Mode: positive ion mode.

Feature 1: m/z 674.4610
strong (>30%): 527.2997 415.1744 323.1848 [C18H27O5+] 267.1224 [C14H19O5+]
medium (5-30%): 545.3106 [C31H45O8+] 528.3040 489.2479 [C27H37O8+] 471.2368 433.1849 [C23H29O8+] 324.1882 268.1259 219.1741 [C15H23O+] 163.1115 [C11H15O+] 149.0596 [C9H9O2+] 107.0489 [C7H7O+ hydroxybenzyl] 101.0596 [C5H9O2+] 83.0490 [C5H7O+]
weak (<5%): 583.3615 490.2508 472.2405 434.1871 416.1778 379.2473 [C22H35O5+] 282.2792 205.1225 161.0805 [C7H13O4+] 159.0805 71.0491
Best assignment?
[M+NH4]+ of C39H60O8, probably CC(C)(C)c1cc(CCC(=O)OCC(CO)(CO)COC(=O)CCc2cc(C(C)(C)C)c(O)c(C(C)(C)C)c2)cc(C(C)(C)C)c1O. Class: Benzene and substituted derivatives. Elutes at 8.1 min.
Possible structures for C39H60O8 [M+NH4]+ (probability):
CC(C)(C)c1cc(CCC(=O)OCC(CO)(CO)COC(=O)CCc2cc(C(C)(C)C)c(O)c(C(C)(C)C)c2)cc(C(C)(C)C)c1O 0.77
something else 0.23

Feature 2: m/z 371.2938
strong (>30%): 371.2959 [precursor] 353.2831 [C25H37O+ (H2O lost)] 335.2726 [C25H35+ (2 H2O lost)] 147.1167 [C11H15+] 147.0650 145.1010 [C11H13+] 133.1010 [C10H13+] 129.0545 111.0440 [C6H7O2+] 107.0854 [C8H11+] 105.0699 [C8H9+] 101.0596 [C5H9O2+] 95.0854 [C7H11+] 81.0698 [C6H9+]
medium (5-30%): 199.1477 [C15H19+] 175.1480 [C13H19+] 173.1321 [C13H17+] 161.1324 [C12H17+] 159.1165 [C12H15+] 149.1324 [C11H17+] 135.1166 [C10H15+] 123.1166 [C9H15+] 121.1010 119.0854 [C9H11+] 109.1011 [C8H13+] 93.0699 [C7H9+] 71.0855 [C5H11+] 57.0701 [C4H9+]
What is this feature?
Composition C25H39O2+; not identified further. Elutes at 8.2 min.

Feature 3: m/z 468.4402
strong (>30%): 468.4401 [precursor] 368.3514 [C23H46NO2+] 311.2938 [C20H39O2+]
medium (5-30%): 369.3546 328.3204 [C20H42NO2+] 312.2970 123.1166 [C9H15+] 102.0912 [C5H12NO+] 85.0647 [C5H9O+] 62.0602 [C2H8NO+]
weak (<5%): 184.1693 84.0807 [C5H10N+] 83.0854 81.0698 [C6H9+] 57.0701 [C4H9+]
Identity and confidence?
Likely CCCCCCCCCCCCCCCCCC(=O)OCCN1C(C)(C)CC(O)CC1(C)C or a close isomer (C29H57NO3, [M+H]+). Class: Fatty Acyls. Elutes at 8.2 min.
Possible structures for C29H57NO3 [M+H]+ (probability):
CCCCCCCCCCCCCCCCCC(=O)OCCN1C(C)(C)CC(O)CC1(C)C 0.71
something else 0.29

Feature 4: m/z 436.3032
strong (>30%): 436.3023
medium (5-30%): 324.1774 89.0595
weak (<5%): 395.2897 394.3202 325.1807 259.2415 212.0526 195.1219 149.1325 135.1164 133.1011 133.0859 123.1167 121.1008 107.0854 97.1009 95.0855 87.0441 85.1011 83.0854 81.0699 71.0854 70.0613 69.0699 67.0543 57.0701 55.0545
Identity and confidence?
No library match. Formula: undetermined. Low-mass fragments fit 149.1325 C11H17+, 135.1164 C10H15+, 133.1011 C10H13+, 133.0859 C6H13O3+, 123.1167 C9H15+, 107.0854 C8H11+, 97.1009 C7H13+, 95.0855 C7H11+, 89.0595 C4H9O2+, 87.0441 C4H7O2+, 85.1011 C6H13+, 83.0854 C6H11+, 81.0699 C6H9+, 71.0854 C5H11+, 69.0699 C5H9+, 67.0543 C5H7+, 57.0701 C4H9+, 55.0545 C4H7+. Commonly read as 133.0859 (polyethylene glycol unit), 89.0595 (polyethylene glycol unit), though other structures fit. Elutes at 8.2 min.

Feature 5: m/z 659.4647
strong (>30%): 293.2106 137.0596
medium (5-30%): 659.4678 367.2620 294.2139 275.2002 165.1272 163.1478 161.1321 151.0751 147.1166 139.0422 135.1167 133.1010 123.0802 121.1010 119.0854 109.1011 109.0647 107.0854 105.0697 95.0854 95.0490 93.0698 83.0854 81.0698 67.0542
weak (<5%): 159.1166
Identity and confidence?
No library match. Formula candidates: C43H63O5+ 0.32; C35H67N2O7S+ 0.09. Low-mass fragments fit 165.1272 C11H17O+, 163.1478 C12H19+, 161.1321 C12H17+, 147.1166 C11H15+, 137.0596 C8H9O2+, 135.1167 C10H15+, 133.1010 C10H13+, 123.0802 C8H11O+, 119.0854 C9H11+, 109.1011 C8H13+, 109.0647 C7H9O+, 107.0854 C8H11+, 105.0697 C8H9+, 95.0854 C7H11+, 95.0490 C6H7O+, 93.0698 C7H9+, 83.0854 C6H11+, 81.0698 C6H9+, 67.0542 C5H7+. Elutes at 8.2 min.

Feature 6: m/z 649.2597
strong (>30%): 649.2604 [precursor]
medium (5-30%): 501.2452 [C26H38NaO8+] 411.0684 [C19H16NaO9+] 263.0523 [C11H12NaO6+] 245.0417 [C11H10NaO5+] 205.0493 [C11H9O4+] 149.0232 [C8H5O3+]
weak (<5%): 483.2338 [C26H36NaO7+] 449.0835 [C22H18NaO9+] 427.2099 427.1023 [C22H19O9+] 412.0699 393.0572 [C19H14NaO8+] 283.2630 [C18H35O2+] 279.0867 [C14H15O6+] 257.2104 [C15H29O3+] 223.0598 [C11H11O5+] 189.0158 [C8H6NaO4+] 119.0855 [C9H11+] 115.0365 [C3H8NaO3+] 109.1011 [C8H13+] 107.0856 [C8H11+] 95.0853 [C7H11+] 81.0698 [C6H9+] 69.0699 [C5H9+] 67.0543 [C5H7+] 57.0702 [C4H9+] 57.0338 [C3H5O+]
What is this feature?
Likely formula C34H42O11 ([M+Na]+, ion C34H42NaO11+). Elutes at 8.2 min.

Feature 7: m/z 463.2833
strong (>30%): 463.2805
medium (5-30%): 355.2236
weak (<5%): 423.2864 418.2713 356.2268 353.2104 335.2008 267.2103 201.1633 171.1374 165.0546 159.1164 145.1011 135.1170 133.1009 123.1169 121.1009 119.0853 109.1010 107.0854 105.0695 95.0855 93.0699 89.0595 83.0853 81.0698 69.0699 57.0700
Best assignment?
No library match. Formula: undetermined. Low-mass fragments fit 171.1374 C10H19O2+, 159.1164 C12H15+, 145.1011 C11H13+, 135.1170 C10H15+, 133.1009 C10H13+, 123.1169 C9H15+, 119.0853 C9H11+, 109.1010 C8H13+, 107.0854 C8H11+, 105.0695 C8H9+, 95.0855 C7H11+, 89.0595 C4H9O2+, 81.0698 C6H9+, 69.0699 C5H9+. Elutes at 8.2 min.

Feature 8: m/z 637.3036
strong (>30%): 637.3033 [precursor] 581.2413 [C29H43O8P2+ (C4H8 lost)] 525.1791 [C25H35O8P2+] 393.0854 [C15H23O8P2+] 337.0228 [C11H15O8P2+]
medium (5-30%): 582.2444 526.1823 469.1161 [C21H27O8P2+] 239.0463 [C11H12O4P+] 147.1165 [C11H15+] 83.0490 [C5H7O+] 57.0701 [C4H9+]
weak (<5%): 470.1185 413.0536 394.0885 338.0261 295.1088 227.0462 175.0151 163.0150 159.0801 141.0697 91.0540
Which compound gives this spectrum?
Tentative composition C33H51O8P2+. Elutes at 8.3 min.
Possible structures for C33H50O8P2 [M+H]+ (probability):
CC(C)(C)c1ccc(OP2(=O)OCC3(CO2)COP(=O)(Oc2ccc(C(C)(C)C)cc2C(C)(C)C)OC3)c(C(C)(C)C)c1 0.47
something else 0.53

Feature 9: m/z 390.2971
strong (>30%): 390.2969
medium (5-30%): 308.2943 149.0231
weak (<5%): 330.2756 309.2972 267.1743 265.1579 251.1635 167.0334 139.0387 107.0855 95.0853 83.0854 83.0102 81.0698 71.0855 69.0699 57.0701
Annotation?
Tentative composition C22H41NNaO3+. Elutes at 8.3 min.

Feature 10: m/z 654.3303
strong (>30%): 637.3035 [C33H51O8P2+ (NH3 lost)] 581.2414 [C29H43O8P2+ (C4H11N lost)] 525.1793 [C25H35O8P2+] 337.0229 [C11H15O8P2+]
medium (5-30%): 638.3066 582.2445 526.1827 469.1165 [C21H27O8P2+] 393.0854 [C15H23O8P2+] 239.0463 [C11H12O4P+] 147.1166 [C11H15+] 83.0490 [C5H7O+] 57.0701 [C4H9+]
weak (<5%): 413.0544 394.0885 338.0261 295.1091
Annotation?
Tentatively CC(C)(C)c1ccc(OP2(=O)OCC3(CO2)COP(=O)(Oc2ccc(C(C)(C)C)cc2C(C)(C)C)OC3)c(C(C)(C)C)c1 (C33H50O8P2, [M+NH4]+). Class: Organic phosphoric acids and derivatives. Elutes at 8.3 min.
Possible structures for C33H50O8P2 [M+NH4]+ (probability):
CC(C)(C)c1ccc(OP2(=O)OCC3(CO2)COP(=O)(Oc2ccc(C(C)(C)C)cc2C(C)(C)C)OC3)c(C(C)(C)C)c1 0.65
something else 0.35

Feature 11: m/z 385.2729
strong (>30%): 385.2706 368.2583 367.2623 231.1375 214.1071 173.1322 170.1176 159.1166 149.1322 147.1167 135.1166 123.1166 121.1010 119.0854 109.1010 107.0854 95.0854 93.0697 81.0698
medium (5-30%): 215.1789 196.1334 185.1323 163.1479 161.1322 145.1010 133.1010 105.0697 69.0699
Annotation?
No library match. Formula: undetermined. Neutral losses: H2O to 367.2623. Low-mass fragments fit 173.1322 C13H17+, 170.1176 C9H16NO2+, 163.1479 C12H19+, 161.1322 C12H17+, 159.1166 C12H15+, 149.1322 C11H17+, 147.1167 C11H15+, 145.1010 C11H13+, 135.1166 C10H15+, 133.1010 C10H13+, 123.1166 C9H15+, 119.0854 C9H11+, 109.1010 C8H13+, 107.0854 C8H11+, 105.0697 C8H9+, 95.0854 C7H11+, 93.0697 C7H9+, 81.0698 C6H9+, 69.0699 C5H9+. Elutes at 8.3 min.

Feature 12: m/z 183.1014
strong (>30%): 183.1014 [precursor]
medium (5-30%): 167.0700 [C9H11O3+ (CH4 lost)] 165.0907 [C10H13O2+ (H2O lost)] 142.0496 141.9832 139.0752 [C8H11O2+ (C2H4O lost)] 125.0595 [C7H9O2+ (C3H6O lost)] 123.0802 [C8H11O+ (C2H4O2 lost)] 123.0439 [C7H7O2+ (C3H8O lost)] 118.9672 111.0439 [C6H7O2+ (C4H8O lost)]
weak (<5%): 166.0855 157.0857 [C8H13O3+ (C2H2 lost)] 147.0800 [C10H11O+ (2 H2O lost)] 142.0862 141.0544 [C7H9O3+ (C3H6 lost)] 137.0959 [C9H13O+ (CH2O2 lost)] 131.9739 119.0853 [C9H11+ (CH2O2 + H2O lost)] 113.9635 97.0647 [C6H9O+ (C4H6O2 lost)] 95.0854 [C7H11+ (C3H4O3 lost)] 95.0490 [C6H7O+ (C4H8O2 lost)] 93.0697 [C7H9+ (C3H6O3 lost)] 83.0490 [C5H7O+] 81.0698 [C6H9+] 67.0543 [C5H7+] 55.0545 [C4H7+]
Best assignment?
Likely formula C10H14O3 ([M+H]+, ion C10H15O3+). Elutes at 8.3 min.

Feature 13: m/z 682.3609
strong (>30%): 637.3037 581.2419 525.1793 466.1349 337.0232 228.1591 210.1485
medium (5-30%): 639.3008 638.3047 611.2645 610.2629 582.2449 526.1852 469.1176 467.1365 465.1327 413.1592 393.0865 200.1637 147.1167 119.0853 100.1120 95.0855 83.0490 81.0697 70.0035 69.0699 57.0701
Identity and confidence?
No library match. Formula: undetermined. Neutral losses: C2H7N to 637.3037. Low-mass fragments fit 147.1167 C11H15+, 119.0853 C9H11+, 100.1120 C6H14N+, 95.0855 C7H11+, 83.0490 C5H7O+, 81.0697 C6H9+, 69.0699 C5H9+, 57.0701 C4H9+. Elutes at 8.3 min.

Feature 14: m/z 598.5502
strong (>30%): 598.5507 [precursor] 200.1642 [C11H22NO2+]
medium (5-30%): 382.3670 [C24H48NO2+] 201.1676 182.1538 [C11H20NO+] 95.0854 [C7H11+] 81.0698 [C6H9+] 67.0543 [C5H7+]
weak (<5%): 109.1010 98.0599 72.0807 69.0698 59.0493
Annotation?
Tentative composition C35H72N3O4+. Elutes at 8.3 min.

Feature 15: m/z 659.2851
strong (>30%): 659.2852 [precursor] 293.2107 [C18H29O3+] 137.0596 [C8H9O2+]
medium (5-30%): 367.2612 367.1890 [C23H27O4+] 353.2290 [C18H34NaO5+] 275.1997 [C18H27O2+] 165.1273 [C11H17O+] 161.1322 [C12H17+] 147.1169 [C11H15+] 133.1008 [C10H13+] 121.1012 119.0854 [C9H11+] 109.1009 [C8H13+] 109.0648 [C7H9O+] 107.0854 [C8H11+] 105.0699 [C8H9+] 95.0855 [C7H11+] 93.0698 [C7H9+] 81.0698 [C6H9+] 69.0700 [C5H9+] 67.0542 [C5H7+]
weak (<5%): 165.0901 [C10H13O2+] 163.1477 [C12H19+] 159.1163 [C12H15+] 135.1168 [C10H15+] 123.0802 [C8H11O+] 95.0489 [C6H7O+]
Best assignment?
Tentatively CC(C)(C)c1ccc(OP2(=O)OCC3(CO2)COP(=O)(Oc2ccc(C(C)(C)C)cc2C(C)(C)C)OC3)c(C(C)(C)C)c1 (C33H50O8P2, [M+Na]+). This ion alone may not settle the call. Elutes at 8.3 min.

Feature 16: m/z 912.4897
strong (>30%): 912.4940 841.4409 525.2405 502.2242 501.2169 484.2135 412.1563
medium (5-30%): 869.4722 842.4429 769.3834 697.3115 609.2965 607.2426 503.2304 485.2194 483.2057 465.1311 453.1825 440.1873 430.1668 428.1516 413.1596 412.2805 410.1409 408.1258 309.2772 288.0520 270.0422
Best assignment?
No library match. Formula: undetermined. Elutes at 8.3 min.

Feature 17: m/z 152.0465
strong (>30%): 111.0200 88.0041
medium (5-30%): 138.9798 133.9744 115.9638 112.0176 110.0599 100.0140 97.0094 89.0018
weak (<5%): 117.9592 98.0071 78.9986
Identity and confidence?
Tentative composition C6H11KNO+. This ion alone may not settle the call. Some main peaks are unassigned, so the spectrum may be mixed. Elutes at 8.3 min.

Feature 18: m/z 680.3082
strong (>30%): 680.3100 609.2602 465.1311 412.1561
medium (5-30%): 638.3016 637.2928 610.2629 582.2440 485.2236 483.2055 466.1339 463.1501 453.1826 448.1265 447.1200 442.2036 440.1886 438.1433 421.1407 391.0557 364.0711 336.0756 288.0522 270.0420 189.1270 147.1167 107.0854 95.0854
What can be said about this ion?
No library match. Formula: undetermined. Low-mass fragments fit 147.1167 C11H15+, 107.0854 C8H11+, 95.0854 C7H11+. Elutes at 8.3 min.

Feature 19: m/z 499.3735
strong (>30%): 254.1382 [C13H20NO4+] 236.1276 [C13H18NO3+]
medium (5-30%): 310.2008 [C17H28NO4+] 255.1415 237.1306 236.1492 [C10H22NO5+] 218.1170 [C13H16NO2+] 208.1328 [C12H18NO2+] 190.1223 [C12H16NO+] 181.1222 [C11H17O2+] 177.0878 163.1114 [C11H15O+] 162.1271 [C11H16N+] 71.0855 [C5H11+]
weak (<5%): 499.3740 [precursor] 480.3686 366.2637 311.2039 237.1527 209.1168 [C12H17O3+] 191.1060 180.1382 147.1167 [C11H15+] 145.1010 124.1118 121.1009 107.0489 57.0701
What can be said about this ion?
Tentative composition C27H51N2O6+. Elutes at 8.3 min.

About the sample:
Organism or sample type: Alternaria
Acquired on: Q Exactive
Study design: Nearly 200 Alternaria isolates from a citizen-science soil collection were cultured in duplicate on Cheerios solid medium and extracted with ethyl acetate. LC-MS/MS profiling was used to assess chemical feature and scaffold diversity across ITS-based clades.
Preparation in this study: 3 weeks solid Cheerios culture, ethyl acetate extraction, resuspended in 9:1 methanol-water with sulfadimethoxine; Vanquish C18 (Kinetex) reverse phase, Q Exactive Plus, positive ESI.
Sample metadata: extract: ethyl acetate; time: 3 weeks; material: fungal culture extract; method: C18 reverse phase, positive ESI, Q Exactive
Project: Chemical and Genetic Fungal Diversity
Tags: LCMS, ALTERNARIA
